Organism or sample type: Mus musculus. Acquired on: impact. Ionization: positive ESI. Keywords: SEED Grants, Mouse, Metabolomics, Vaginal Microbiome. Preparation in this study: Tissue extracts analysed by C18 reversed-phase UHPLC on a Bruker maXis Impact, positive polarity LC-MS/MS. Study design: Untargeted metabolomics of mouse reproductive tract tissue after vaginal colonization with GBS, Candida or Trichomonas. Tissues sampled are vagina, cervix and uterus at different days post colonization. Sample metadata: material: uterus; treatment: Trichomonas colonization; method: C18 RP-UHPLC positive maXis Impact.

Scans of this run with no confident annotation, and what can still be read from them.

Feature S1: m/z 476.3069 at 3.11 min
(84.0821, 10)
(89.0602, 50) (C4H9O2+)
(90.0644, 16)
(102.0931, 19)
(123.1168, 46) (C9H15+)
(133.0886, 74)
(159.0676, 21)
(177.1130, 31) (C8H17O4+)
(202.1064, 12)
(203.0539, 17)
(216.1239, 100) (C10H18NO4+)
(220.0857, 11)
(260.1129, 82)
(261.1188, 19)
(474.2397, 29)
Interpretation: Tentative composition C20H46NO11+. Another ion of the same compound would help confirm this. Estimated probability 0.72.

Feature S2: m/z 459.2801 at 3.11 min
(89.0605, 82) (C4H9O2+)
(133.0864, 66) (C6H13O3+)
(456.2678, 100)
Interpretation: Tentative composition C20H43O11+. Estimated probability 0.78.

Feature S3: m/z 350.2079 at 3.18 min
(81.0707, 7) (C6H9+)
(84.0813, 6) (C5H10N+)
(95.0857, 5) (C7H11+)
(99.0429, 6)
(101.0232, 4) (C4H5O3+)
(102.0914, 14) (C5H12NO+)
(115.0388, 6) (C5H7O3+)
(123.1182, 26) (C9H15+)
(124.1199, 4)
(143.0933, 5)
(145.0509, 51) (C6H9O4+)
(159.0650, 15)
(202.1084, 100) (C9H16NO4+ loss of C9H12N2)
(203.1101, 11)
(216.1237, 32) (C10H18NO4+ loss of C8H10N2)
(228.1272, 3)
(284.1869, 4)
(324.2192, 4)
Interpretation: C18H28N3O4+; most likely C18H27N3O4 as [M+H]+. No structure assigned. A better scan would help confirm this. Estimated probability 0.75.
Possible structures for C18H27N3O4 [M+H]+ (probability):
  Leu-Ala-Phe, CC(C)CC(N)C(=O)NC(C)C(=O)NC(Cc1ccccc1)C(=O)O: 6%
  Phe-Ala-Ile, CCC(C)C(NC(=O)C(C)NC(=O)C(N)Cc1ccccc1)C(=O)O: 6%
  Phe-Ile-Ala, CCC(C)C(NC(=O)C(N)Cc1ccccc1)C(=O)NC(C)C(=O)O: 4%
  Ala-Phe-Leu, CC(C)CC(NC(=O)C(Cc1ccccc1)NC(=O)C(C)N)C(=O)O: 4%
  Phe-Leu-Ala, CC(C)CC(NC(=O)C(N)Cc1ccccc1)C(=O)NC(C)C(=O)O: 4%
  something else: 76%

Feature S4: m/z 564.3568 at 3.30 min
(84.0787, 9)
(86.0968, 9)
(89.0608, 47) (C4H9O2+ from *CCOCCO)
(110.0714, 13)
(129.1032, 29)
(130.0658, 8)
(130.1034, 6)
(133.0864, 100) (C6H13O3+ from *CCOCCOCCO)
(136.0755, 6)
(145.1007, 6)
(159.0933, 21)
(177.1132, 54) (C8H17O4+ from *CCOCCOCCOCCO)
(204.1343, 11)
(221.1400, 7) (C10H21O5+ from *CCOCCOCCOCCOCCO)
(223.1560, 10) (C10H23O5+ from *CCOCCOCCOCCOCCO)
(244.1684, 6)
(547.3401, 16)
(564.3592, 6) (C24H54NO13+ (precursor))
Interpretation: [M+NH4]+ of C24H50O13, probably dodecaethylene glycol, OCCOCCOCCOCCOCCOCCOCCOCCOCCOCCOCCOCCO. Likely class: Organooxygen compounds. Estimated probability 0.79.
Possible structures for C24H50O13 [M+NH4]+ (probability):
  dodecaethylene glycol, OCCOCCOCCOCCOCCOCCOCCOCCOCCOCCOCCOCCO: 79%
  something else: 21%

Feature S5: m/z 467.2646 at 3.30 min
(129.1034, 4) (C6H13N2O+)
(155.0735, 4)
(190.1254, 3)
(297.1596, 3) (C16H22N2NaO2+ loss of C8H14N2O2)
(382.2119, 50) (C20H29N3NaO3+ loss of C4H7NO)
(383.2127, 15)
(465.2337, 8)
(467.2649, 100) (C24H36N4NaO4+ (precursor))
Interpretation: Tentative composition C24H36N4NaO4+. Estimated probability 0.56.
Possible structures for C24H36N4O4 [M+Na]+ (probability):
  CCCNC(=O)N(C)CC1Oc2ncc(C3=CCCC3)cc2C(=O)N(C(C)CO)CC1C: 7%
  CC(C)NC(=O)N1CCC(CC(=O)O)C(CCN2CC3CC(C2)c2cccc(=O)n2C3)C1: 4%
  something else: 89%

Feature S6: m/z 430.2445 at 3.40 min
(81.0704, 5) (C6H9+)
(84.0819, 2)
(99.0448, 5) (C5H7O2+)
(102.0926, 7) (C5H12NO+)
(115.0392, 14) (C5H7O3+ from *C(=O)CCC(=O)OC)
(123.1176, 18) (C9H15+)
(159.0659, 32) (C7H11O4+ from *CCOC(=O)CCC(=O)OC)
(160.0713, 3)
(176.0934, 3)
(216.1238, 100) (C10H18NO4+)
(217.1272, 12)
(242.1395, 6) (C12H20NO4+ loss of C9H16O4)
(430.2436, 10) (C21H36NO8+ (precursor))
Interpretation: [M+H]+ of C21H35NO8, probably COC(=O)CCC(=O)OCCN1C(C)(C)CC(OC(=O)CCC(=O)OC)CC1(C)C. Likely class: Carboxylic acids and derivatives. Estimated probability 0.78.
Possible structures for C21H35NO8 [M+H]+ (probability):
  COC(=O)CCC(=O)OCCN1C(C)(C)CC(OC(=O)CCC(=O)OC)CC1(C)C: 78%
  something else: 22%

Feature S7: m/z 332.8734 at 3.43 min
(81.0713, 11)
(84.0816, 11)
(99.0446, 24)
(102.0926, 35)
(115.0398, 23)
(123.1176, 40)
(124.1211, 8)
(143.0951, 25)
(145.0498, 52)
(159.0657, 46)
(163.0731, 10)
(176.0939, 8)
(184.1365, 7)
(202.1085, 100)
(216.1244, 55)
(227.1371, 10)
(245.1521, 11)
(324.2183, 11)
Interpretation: Low-mass fragments fit 123.1176 C9H15+, 115.0398 C5H7O3+, 102.0926 C5H12NO+, 99.0446 C5H7O2+, 84.0816 C5H10N+.

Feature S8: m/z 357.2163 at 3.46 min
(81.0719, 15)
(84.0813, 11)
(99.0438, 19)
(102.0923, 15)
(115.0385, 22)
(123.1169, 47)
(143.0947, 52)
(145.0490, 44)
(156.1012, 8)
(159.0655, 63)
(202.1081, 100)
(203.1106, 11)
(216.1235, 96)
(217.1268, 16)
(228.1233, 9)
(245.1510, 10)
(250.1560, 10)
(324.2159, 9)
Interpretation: Likely magnesium adduct ion: MgC17H34N2O2Cl+. Estimated probability 0.51.

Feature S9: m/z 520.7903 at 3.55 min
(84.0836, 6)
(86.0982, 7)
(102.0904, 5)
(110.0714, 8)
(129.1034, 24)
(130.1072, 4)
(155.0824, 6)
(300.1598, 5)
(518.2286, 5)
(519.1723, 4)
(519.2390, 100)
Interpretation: Low-mass fragments fit 155.0824 C7H11N2O2+, 129.1034 C6H13N2O+, 110.0714 C5H8N3+.

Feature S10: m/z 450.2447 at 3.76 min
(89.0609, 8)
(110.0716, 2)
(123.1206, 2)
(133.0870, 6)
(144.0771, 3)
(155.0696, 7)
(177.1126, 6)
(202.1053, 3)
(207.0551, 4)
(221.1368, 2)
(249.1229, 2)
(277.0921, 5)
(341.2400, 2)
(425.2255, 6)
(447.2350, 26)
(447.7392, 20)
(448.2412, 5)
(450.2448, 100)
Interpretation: Low-mass fragments fit 144.0771 C5H10N3O2+, 133.0870 C6H13O3+, 110.0716 C5H8N3+, 89.0609 C4H9O2+.

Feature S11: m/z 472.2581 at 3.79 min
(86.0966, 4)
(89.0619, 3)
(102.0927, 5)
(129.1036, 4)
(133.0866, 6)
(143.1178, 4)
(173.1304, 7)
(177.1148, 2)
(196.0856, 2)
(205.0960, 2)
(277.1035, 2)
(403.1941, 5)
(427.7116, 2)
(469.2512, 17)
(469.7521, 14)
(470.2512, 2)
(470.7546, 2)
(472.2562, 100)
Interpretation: Low-mass fragments fit 133.0866 C6H13O3+, 129.1036 C6H13N2O+, 86.0966 C5H12N+.

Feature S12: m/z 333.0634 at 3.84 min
(156.0777, 7) (C6H10N3O2+ loss of C6H4NNaO2S)
(157.0813, 8)
(207.0546, 7) (C11H8N2NaO+ loss of CH6N2O3S)
(251.0769, 5) (C8H12N4NaO4+ loss of C4H2S)
(311.0847, 5)
(333.0633, 100) (C12H14N4NaO4S+ (precursor))
Interpretation: C12H14N4NaO4S+; most likely C12H14N4O4S as [M+Na]+. No structure assigned. A better scan would help confirm this. Estimated probability 0.79.
Possible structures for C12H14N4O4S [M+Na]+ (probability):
  Sulfadoxine, COc1ncnc(NS(=O)(=O)c2ccc(N)cc2)c1OC: 18%
  Sulfadimethoxine, COc1cc(NS(=O)(=O)c2ccc(N)cc2)nc(OC)n1: 12%
  something else: 70%

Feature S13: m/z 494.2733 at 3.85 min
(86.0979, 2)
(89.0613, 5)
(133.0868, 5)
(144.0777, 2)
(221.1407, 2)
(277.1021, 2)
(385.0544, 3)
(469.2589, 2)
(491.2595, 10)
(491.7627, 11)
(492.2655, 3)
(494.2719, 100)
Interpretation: Low-mass fragments fit 144.0777 C5H10N3O2+, 133.0868 C6H13O3+.

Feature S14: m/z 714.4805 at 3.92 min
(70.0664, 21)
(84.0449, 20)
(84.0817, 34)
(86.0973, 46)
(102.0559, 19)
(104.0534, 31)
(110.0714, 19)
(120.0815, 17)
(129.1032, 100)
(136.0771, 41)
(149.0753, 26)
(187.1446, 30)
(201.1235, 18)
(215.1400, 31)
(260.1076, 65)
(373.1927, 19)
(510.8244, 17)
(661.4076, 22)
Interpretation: Low-mass fragments fit 136.0771 C8H10NO+, 129.1032 C6H13N2O+, 120.0815 C8H10N+, 110.0714 C5H8N3+, 102.0559 C4H8NO2+, 86.0973 C5H12N+, 84.0817 C5H10N+, 84.0449 C4H6NO+.

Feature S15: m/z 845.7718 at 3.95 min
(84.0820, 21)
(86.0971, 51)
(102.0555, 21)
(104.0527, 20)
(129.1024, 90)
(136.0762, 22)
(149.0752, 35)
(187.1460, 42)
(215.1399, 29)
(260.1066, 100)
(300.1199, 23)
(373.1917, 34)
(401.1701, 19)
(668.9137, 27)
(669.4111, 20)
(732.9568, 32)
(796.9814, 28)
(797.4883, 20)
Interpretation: Low-mass fragments fit 102.0555 C4H8NO2+, 86.0971 C5H12N+, 84.0820 C5H10N+.

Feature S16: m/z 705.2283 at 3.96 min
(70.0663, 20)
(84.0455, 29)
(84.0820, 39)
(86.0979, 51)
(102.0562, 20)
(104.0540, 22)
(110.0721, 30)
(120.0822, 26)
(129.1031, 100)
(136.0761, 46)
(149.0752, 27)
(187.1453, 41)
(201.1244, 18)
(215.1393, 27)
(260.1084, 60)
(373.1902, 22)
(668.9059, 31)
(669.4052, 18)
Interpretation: Low-mass fragments fit 129.1031 C6H13N2O+, 120.0822 C8H10N+, 110.0721 C5H8N3+, 102.0562 C4H8NO2+, 84.0820 C5H10N+, 84.0455 C4H6NO+.

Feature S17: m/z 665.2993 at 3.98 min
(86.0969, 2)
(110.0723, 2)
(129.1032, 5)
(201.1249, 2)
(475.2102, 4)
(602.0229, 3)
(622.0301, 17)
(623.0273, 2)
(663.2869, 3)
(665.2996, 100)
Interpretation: Low-mass fragments fit 129.1032 C6H13N2O+, 86.0969 C5H12N+.

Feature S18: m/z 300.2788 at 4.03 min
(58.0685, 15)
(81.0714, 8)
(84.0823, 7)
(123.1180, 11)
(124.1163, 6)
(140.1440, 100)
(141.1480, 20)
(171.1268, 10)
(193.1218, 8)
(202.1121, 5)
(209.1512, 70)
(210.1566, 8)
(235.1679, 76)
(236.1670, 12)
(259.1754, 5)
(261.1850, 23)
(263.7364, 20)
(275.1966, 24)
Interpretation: Unknown.

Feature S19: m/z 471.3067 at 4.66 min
(84.0813, 5) (C5H10N+)
(102.0683, 5)
(102.0923, 100) (C5H12NO+)
(103.0932, 6)
(123.1179, 20) (C9H15+)
(128.1074, 7) (C7H14NO+)
(184.1700, 7) (C11H22NO+)
(302.1951, 7)
(424.3091, 5)
(471.3028, 43)
Interpretation: C24H43N2O7+; most likely C24H42N2O7 as [M+H]+. No structure assigned. Estimated probability 0.80.

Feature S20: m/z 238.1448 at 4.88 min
(109.0652, 10) (C7H9O+ loss of C6H11NO2)
(136.1129, 17) (C9H14N+ loss of C4H6O3)
(137.0995, 7)
(137.1193, 5)
(148.0755, 11)
(150.1269, 7)
(162.0904, 7)
(178.1241, 100) (C11H16NO+ loss of C2H4O2)
(179.1247, 6)
(238.1463, 10) (C13H20NO3+ (precursor))
Interpretation: C13H20NO3+; most likely C13H19NO3 as [M+H]+. No structure assigned. Estimated probability 0.85.

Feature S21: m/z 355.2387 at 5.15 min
(98.0610, 44) (C5H8NO+)
(117.0711, 5) (C9H9+)
(119.0851, 10)
(124.0767, 88) (C7H10NO+)
(129.0700, 15) (C10H9+)
(131.0873, 16) (C10H11+)
(138.0924, 13) (C8H12NO+)
(143.0860, 13) (C11H11+)
(145.1024, 7) (C11H13+)
(156.0943, 5)
(157.1010, 25)
(158.1044, 8)
(159.1180, 50) (C12H15+ loss of C10H16N2O2)
(160.1221, 6)
(185.1332, 100) (C14H17+ loss of C8H14N2O2)
(186.1365, 10)
(270.1858, 13) (C18H24NO+ loss of C4H7NO)
(355.2392, 18) (C22H31N2O2+ (precursor))
Interpretation: Tentative composition C22H31N2O2+. Estimated probability 0.77.

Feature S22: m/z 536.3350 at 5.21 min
(86.0966, 4) (C5H12N+)
(104.1081, 29) (C5H14NO+)
(125.0000, 3)
(184.0739, 100) (C5H15NO4P+)
(185.0770, 7)
(258.1114, 4)
(500.3129, 4)
(518.2554, 2)
(518.3250, 29) (C26H49NO7P+ loss of H2O)
(519.3282, 10)
Interpretation: C26H51NO8P+; most likely C26H50NO8P as [M+H]+. No structure assigned. Estimated probability 0.81.

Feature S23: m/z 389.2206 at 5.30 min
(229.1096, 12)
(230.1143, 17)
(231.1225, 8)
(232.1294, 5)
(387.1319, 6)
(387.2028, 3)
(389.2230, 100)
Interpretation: Tentative composition C23H30N2NaO2+. A better scan would help confirm this.

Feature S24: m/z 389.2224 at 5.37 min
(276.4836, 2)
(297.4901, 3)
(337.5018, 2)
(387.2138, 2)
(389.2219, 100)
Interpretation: Tentative composition C23H30N2NaO2+. A better scan would help confirm this.

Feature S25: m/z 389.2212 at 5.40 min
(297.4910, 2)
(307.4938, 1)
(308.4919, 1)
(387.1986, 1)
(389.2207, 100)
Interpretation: Tentative composition C23H30N2NaO2+. A better scan would help confirm this.
